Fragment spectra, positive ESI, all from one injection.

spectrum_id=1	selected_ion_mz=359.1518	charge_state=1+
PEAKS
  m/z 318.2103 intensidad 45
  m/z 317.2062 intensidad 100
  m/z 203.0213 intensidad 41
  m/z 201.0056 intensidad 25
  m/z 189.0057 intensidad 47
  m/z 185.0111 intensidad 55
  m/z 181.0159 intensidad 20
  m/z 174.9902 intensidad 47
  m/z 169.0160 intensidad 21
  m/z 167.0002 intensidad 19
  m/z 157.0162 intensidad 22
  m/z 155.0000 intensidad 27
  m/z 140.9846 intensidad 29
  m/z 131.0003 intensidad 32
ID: Likely metal adduct ion. This scan alone may not settle the call. Estimated probability 0.69. Observed at 444 s.

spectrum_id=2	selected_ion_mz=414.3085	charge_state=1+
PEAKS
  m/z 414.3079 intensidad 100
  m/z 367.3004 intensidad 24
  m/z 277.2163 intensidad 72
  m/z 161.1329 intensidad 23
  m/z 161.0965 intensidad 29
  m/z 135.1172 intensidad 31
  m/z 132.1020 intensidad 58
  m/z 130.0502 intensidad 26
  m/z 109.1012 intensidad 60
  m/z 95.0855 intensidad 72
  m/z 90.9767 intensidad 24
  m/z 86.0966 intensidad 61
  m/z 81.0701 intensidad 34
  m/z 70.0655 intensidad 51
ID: By mass alone: 161.1329 C12H17+, 135.1172 C10H15+, 130.0502 C5H8NO3+, 109.1012 C8H13+, 95.0855 C7H11+, 86.0966 C5H12N+, 81.0701 C6H9+, 70.0655 C4H8N+. Possible markers: 86.0966 (leucine or isoleucine immonium), 70.0655 (proline immonium). Observed at 433 s.

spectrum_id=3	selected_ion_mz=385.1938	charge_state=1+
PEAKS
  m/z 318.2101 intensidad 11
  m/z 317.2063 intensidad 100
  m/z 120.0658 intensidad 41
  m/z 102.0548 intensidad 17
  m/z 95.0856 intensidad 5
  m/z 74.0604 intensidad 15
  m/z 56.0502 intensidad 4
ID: By mass alone: 120.0658 C4H10NO3+, 102.0548 C4H8NO2+, 95.0856 C7H11+, 74.0604 C3H8NO+. Observed at 443 s.
